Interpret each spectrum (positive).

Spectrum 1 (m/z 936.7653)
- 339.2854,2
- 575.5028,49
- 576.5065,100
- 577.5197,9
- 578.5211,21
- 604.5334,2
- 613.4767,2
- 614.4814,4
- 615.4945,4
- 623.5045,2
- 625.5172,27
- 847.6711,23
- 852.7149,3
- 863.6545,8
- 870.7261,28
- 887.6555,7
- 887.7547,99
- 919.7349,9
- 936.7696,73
Ion formula probably C59H102NO7+. This ion alone may not settle the call. Observed at 582 s.

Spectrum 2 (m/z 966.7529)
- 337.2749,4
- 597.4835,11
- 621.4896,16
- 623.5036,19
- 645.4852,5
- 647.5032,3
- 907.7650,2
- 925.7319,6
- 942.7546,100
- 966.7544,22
Ion formula C63H100NO6+; adduct and structure open. Observed at 583 s.

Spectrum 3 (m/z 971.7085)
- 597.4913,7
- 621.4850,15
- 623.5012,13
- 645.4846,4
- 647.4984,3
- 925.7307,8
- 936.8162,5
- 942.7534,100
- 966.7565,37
Ion formula probably C63H96NaO6+. This ion alone may not settle the call. Some main peaks are unassigned, so the spectrum may be mixed. Observed at 583 s.

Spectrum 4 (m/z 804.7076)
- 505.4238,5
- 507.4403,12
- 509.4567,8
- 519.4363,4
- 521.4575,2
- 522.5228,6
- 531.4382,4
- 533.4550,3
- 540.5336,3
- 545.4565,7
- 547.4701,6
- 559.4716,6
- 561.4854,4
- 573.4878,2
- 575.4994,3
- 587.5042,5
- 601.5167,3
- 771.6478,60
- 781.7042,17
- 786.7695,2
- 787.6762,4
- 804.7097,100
Ion formula probably C50H94NO6+. Observed at 585 s.

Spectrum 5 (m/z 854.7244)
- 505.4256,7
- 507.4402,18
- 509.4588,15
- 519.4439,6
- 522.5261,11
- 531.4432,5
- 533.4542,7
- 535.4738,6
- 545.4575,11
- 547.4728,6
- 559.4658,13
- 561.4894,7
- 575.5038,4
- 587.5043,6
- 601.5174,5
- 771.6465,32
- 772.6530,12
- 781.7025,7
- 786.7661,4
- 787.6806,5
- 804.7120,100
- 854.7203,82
Ion formula probably C54H96NO6+. This scan alone may not settle the call. Observed at 585 s.

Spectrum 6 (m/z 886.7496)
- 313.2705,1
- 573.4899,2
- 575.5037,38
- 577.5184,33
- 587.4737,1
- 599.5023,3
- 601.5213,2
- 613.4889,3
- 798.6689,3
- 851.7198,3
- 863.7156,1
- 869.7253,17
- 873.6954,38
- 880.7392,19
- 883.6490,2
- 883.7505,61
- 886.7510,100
Ion formula probably C55H100NO7+. This scan alone may not settle the call. Observed at 585 s.

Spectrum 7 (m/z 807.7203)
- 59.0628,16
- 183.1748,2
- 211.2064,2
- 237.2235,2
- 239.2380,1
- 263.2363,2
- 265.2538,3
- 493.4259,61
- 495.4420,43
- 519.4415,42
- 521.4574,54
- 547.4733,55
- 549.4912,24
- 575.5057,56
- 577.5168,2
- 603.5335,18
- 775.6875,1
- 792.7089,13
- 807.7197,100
Ion formula probably C49H95N2O6+. This ion alone may not settle the call. Observed at 586 s.
Fragment ions: m/z 807.7197 precursor | m/z 603.5335 C39H71O4+ | m/z 575.5057 C37H67O4+ | m/z 547.4733 C35H63O4+ | m/z 521.4574 C33H61O4+ | m/z 519.4415 C33H59O4+ | m/z 495.4420 C31H59O4+ | m/z 493.4259 C31H57O4+ | m/z 265.2538 C18H33O+

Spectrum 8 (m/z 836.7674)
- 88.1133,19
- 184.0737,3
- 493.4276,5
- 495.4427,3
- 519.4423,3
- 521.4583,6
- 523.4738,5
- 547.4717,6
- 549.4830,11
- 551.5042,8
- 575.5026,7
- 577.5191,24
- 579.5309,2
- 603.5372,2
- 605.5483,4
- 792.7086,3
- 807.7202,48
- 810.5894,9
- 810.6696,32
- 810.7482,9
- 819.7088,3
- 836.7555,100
Ion formula probably C52H102NO6+. Observed at 586 s.

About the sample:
Method: QTOF positive mode
Run type: pooled QC
Dataset: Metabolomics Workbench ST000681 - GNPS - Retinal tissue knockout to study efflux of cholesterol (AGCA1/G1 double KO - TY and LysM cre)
